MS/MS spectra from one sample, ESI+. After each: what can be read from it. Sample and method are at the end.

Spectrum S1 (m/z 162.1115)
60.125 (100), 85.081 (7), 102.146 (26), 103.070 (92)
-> Ion formula probably C7H16NO3+. This scan alone may not settle the call. Much of the strong signal is not assigned to this ion. Observed at 1.9 min.

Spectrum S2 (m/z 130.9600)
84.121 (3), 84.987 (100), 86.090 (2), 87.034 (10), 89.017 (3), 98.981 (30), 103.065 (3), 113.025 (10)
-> Reads as inorganic or metal-containing ion. This scan alone may not settle the call. Observed at 1.5 min.

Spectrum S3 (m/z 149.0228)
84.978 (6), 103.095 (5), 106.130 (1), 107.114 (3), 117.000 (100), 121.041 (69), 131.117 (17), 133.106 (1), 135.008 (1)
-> Ion formula probably C8H5O3+. This scan alone may not settle the call. Much of the strong signal is not assigned to this ion. Observed at 1.4 min.

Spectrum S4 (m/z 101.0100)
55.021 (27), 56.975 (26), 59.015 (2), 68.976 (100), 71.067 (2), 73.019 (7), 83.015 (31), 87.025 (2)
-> Reads as inorganic or metal-containing ion. Observed at 1.5 min.

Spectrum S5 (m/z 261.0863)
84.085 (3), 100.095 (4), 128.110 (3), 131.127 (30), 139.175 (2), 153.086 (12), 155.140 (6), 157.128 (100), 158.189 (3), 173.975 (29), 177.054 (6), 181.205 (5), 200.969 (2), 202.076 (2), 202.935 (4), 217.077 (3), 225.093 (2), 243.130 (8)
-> Ion formula C8H18N2NaO4S+; adduct and structure open. This scan alone may not settle the call. Much of the strong signal is not assigned to this ion. Observed at 1.8 min.

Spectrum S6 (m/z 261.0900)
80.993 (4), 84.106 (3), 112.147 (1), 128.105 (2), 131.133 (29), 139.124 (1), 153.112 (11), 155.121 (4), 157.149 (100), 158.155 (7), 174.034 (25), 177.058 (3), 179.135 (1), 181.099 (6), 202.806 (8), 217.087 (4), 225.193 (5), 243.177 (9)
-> Ion formula probably C8H18N2NaO4S+. This scan alone may not settle the call. Much of the strong signal is not assigned to this ion. Observed at 1.9 min.

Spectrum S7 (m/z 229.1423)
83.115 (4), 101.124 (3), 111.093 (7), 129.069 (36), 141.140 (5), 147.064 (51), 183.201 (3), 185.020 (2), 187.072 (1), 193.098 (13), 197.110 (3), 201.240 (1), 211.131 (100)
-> Ion formula probably C12H21O4+. This scan alone may not settle the call. Observed at 0.1 min.

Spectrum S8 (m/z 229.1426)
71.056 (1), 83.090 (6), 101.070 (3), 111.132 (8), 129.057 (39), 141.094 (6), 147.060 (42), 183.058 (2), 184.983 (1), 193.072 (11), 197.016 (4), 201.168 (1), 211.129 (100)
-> Ion formula probably C12H21O4+. This scan alone may not settle the call. Observed at 0.7 min.

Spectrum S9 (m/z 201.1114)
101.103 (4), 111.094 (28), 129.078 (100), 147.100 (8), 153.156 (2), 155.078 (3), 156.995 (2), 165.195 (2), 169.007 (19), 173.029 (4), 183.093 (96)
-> Ion formula probably C10H17O4+. This scan alone may not settle the call. Much of the strong signal is not assigned to this ion. Observed at 1.3 min.

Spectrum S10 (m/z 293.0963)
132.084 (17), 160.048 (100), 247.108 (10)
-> Likely EDTA, O=C(O)CN(CCN(CC(=O)O)CC(=O)O)CC(=O)O (C10H16N2O8, [M+H]+). This scan alone may not settle the call. Observed at 2.0 min.
Ranked candidates for C10H16N2O8 [M+H]+: 0.86 EDTA, O=C(O)CN(CCN(CC(=O)O)CC(=O)O)CC(=O)O; 0.14 not listed

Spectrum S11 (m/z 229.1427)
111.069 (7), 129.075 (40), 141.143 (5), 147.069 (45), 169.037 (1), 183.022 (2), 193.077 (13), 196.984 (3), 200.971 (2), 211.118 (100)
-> Ion formula probably C12H21O4+. This scan alone may not settle the call. Much of the strong signal is not assigned to this ion. Observed at 1.3 min.

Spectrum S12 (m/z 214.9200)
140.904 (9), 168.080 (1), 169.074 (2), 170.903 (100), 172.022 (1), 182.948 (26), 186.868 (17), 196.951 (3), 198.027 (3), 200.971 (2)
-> Reads as inorganic or metal-containing ion. Observed at 1.6 min.

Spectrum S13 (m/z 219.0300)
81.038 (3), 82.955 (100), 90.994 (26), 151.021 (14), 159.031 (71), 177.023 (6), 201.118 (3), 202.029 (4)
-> Reads as inorganic or metal-containing ion. This scan alone may not settle the call. Observed at 1.8 min.

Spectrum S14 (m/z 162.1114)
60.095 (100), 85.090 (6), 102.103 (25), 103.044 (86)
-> Ion formula probably C7H16NO3+. This scan alone may not settle the call. Much of the strong signal is not assigned to this ion. Observed at 1.9 min.

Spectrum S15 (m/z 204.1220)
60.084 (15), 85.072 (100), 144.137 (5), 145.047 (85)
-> Ion formula C9H18NO4+; adduct and structure open. This scan alone may not settle the call. Much of the strong signal is not assigned to this ion. Observed at 2.0 min.

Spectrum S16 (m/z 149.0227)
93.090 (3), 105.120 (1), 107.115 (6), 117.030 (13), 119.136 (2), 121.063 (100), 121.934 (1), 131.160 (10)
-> Ion formula probably C8H5O3+. This scan alone may not settle the call. Much of the strong signal is not assigned to this ion. Observed at 0.8 min.

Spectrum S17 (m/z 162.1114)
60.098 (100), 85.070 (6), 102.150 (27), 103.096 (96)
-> Ion formula probably C7H16NO3+. This scan alone may not settle the call. Much of the strong signal is not assigned to this ion. Observed at 2.2 min.

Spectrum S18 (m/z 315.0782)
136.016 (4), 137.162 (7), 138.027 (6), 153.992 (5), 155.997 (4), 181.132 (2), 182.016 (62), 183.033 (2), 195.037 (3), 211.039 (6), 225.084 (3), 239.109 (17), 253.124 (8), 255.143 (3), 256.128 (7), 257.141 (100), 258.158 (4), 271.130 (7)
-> Ion formula probably C10H16N2NaO8+. This scan alone may not settle the call. Much of the strong signal is not assigned to this ion. Observed at 2.0 min.

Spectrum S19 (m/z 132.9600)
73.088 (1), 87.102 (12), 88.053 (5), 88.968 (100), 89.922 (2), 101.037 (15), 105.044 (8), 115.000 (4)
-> Reads as inorganic or metal-containing ion. This scan alone may not settle the call. Observed at 0.2 min.

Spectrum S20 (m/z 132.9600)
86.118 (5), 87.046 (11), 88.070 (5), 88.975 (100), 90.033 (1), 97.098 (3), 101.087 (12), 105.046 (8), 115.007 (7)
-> Reads as inorganic or metal-containing ion. This scan alone may not settle the call. Observed at 0.6 min.

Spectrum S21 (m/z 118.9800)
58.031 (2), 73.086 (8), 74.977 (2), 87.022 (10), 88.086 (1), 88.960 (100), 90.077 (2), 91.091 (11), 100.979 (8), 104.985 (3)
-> Reads as inorganic or metal-containing ion. This scan alone may not settle the call. Observed at 0.2 min.

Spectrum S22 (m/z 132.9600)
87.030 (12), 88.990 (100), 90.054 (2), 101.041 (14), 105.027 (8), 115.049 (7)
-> Reads as inorganic or metal-containing ion. This scan alone may not settle the call. Observed at 0.9 min.

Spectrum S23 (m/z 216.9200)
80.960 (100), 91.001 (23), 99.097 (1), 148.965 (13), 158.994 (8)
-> Reads as inorganic or metal-containing ion. This scan alone may not settle the call. Observed at 1.8 min.

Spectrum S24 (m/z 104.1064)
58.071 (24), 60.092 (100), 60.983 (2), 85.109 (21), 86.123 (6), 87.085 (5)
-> Ion formula probably C5H14NO+. This scan alone may not settle the call. Observed at 1.9 min.

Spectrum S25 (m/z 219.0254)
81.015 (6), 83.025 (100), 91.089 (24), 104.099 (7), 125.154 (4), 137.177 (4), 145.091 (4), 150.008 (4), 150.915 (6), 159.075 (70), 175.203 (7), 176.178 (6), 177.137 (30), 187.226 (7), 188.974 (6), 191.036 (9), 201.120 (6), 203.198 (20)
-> Reads as inorganic or metal-containing ion. This scan alone may not settle the call. Observed at 2.1 min.

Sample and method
Instrument: LTQ Orbitrap Velos (Thermo Scientific)
This injection: run type: pooled QC
Dataset: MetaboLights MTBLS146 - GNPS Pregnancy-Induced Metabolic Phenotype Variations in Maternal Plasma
Tags: Homo sapiens
